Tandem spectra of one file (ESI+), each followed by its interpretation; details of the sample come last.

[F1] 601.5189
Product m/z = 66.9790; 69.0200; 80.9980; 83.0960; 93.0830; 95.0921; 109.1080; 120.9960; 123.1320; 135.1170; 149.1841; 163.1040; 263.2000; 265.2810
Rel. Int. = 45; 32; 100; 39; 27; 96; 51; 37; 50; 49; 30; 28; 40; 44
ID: Formula: undetermined. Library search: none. RT 1793 s.

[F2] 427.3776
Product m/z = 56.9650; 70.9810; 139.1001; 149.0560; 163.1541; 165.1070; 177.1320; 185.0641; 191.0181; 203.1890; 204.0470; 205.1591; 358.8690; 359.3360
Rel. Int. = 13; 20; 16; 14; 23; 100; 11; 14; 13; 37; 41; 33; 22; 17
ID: Ion formula probably C26H51O4+. This scan alone may not settle the call. Much of the strong signal is not assigned to this ion. RT 1792 s.

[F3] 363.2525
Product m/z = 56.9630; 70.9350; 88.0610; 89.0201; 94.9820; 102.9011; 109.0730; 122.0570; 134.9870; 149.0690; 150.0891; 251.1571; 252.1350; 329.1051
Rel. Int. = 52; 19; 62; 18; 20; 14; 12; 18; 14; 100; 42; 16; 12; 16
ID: Ion formula probably C22H35O4+. This scan alone may not settle the call. Much of the strong signal is not assigned to this ion. RT 1793 s.

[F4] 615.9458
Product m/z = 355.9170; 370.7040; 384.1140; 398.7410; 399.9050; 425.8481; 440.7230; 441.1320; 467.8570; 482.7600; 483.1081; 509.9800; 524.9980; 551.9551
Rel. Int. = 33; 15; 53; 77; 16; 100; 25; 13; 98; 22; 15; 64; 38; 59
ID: Reads as inorganic or metal-containing ion. Confidence 0.65. RT 1794 s.

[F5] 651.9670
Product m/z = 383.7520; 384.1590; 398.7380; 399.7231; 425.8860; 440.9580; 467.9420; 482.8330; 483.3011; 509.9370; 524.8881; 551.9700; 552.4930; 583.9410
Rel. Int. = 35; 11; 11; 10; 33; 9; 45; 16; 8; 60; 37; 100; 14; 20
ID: Reads as inorganic or metal-containing ion. Confidence 0.65. RT 1792 s.

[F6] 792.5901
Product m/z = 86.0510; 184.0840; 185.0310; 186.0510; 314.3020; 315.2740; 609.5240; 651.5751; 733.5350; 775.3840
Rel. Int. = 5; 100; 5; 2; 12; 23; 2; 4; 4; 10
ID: Ion formula probably C46H83NO7P+. This scan alone may not settle the call. Much of the strong signal is not assigned to this ion. RT 1794 s.

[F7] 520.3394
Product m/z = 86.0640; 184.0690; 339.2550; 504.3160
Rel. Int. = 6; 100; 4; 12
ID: Ion formula probably C26H51NO7P+. RT 1793 s.

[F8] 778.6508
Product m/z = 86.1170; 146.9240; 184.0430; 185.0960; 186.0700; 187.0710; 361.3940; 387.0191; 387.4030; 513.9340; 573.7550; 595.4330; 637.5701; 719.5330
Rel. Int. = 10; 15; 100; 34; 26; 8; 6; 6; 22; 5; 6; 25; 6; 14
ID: Tentatively the lipid PC O-35:1 (C43H86NO7P, [M+NH4]+). The selected precursor is its M+1 isotope peak. Confidence 0.62. RT 1791 s.

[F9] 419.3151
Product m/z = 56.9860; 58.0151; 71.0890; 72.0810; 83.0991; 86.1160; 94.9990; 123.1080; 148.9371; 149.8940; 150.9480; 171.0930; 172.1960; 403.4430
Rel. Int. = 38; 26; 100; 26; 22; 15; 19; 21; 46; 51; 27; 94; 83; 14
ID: Ion formula probably C26H43O4+. This scan alone may not settle the call. Much of the strong signal is not assigned to this ion. RT 1793 s.

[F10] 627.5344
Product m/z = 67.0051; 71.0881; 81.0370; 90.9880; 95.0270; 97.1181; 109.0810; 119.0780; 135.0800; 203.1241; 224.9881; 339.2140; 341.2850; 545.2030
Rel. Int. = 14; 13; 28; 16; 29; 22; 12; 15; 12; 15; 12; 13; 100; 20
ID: Ion formula probably C41H71O4+. RT 1792 s.

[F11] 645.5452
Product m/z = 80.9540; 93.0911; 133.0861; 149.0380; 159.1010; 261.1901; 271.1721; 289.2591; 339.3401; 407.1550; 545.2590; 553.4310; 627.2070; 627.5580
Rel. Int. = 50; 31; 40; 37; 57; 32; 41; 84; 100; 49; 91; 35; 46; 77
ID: Formula: undetermined. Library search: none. RT 1793 s.

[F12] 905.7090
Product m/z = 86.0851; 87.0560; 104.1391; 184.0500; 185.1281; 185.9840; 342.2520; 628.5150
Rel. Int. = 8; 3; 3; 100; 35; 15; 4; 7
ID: Ion formula probably C53H98N2O7P+. Another ion of the same compound would help confirm this. RT 1792 s.

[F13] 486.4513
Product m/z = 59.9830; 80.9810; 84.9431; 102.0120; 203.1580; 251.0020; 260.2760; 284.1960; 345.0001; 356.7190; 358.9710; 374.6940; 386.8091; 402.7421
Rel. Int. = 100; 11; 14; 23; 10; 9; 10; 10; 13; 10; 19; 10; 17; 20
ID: Ion formula probably C29H60NO4+. This scan alone may not settle the call. RT 1794 s.

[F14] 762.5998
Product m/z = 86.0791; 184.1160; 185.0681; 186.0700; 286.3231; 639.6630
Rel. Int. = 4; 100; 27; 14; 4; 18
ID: Ion formula probably C42H85NO8P+. Much of the strong signal is not assigned to this ion. RT 1792 s.

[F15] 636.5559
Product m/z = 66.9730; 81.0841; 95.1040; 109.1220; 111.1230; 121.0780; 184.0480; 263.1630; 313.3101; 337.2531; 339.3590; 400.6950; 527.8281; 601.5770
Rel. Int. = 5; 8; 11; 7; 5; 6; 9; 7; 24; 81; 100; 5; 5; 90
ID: Ion formula probably C39H74NO5+. RT 1792 s.

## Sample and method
Sample origin: Homo sapiens
MS platform: Orbitrap Eclipse
Preparation in this study: NIST SRM 1950 plasma lipid extract, capillary nanoLC, nanoelectrospray, Orbitrap Eclipse; data-dependent MS/MS acquired in Orbitrap or linear ion trap.
Material: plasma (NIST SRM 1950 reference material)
Method: MS/MS in quadrupole linear ion trap
Project: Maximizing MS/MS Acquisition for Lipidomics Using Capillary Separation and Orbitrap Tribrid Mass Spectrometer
Keywords: lipidomics, nanoLC, tribrid instrument
Repository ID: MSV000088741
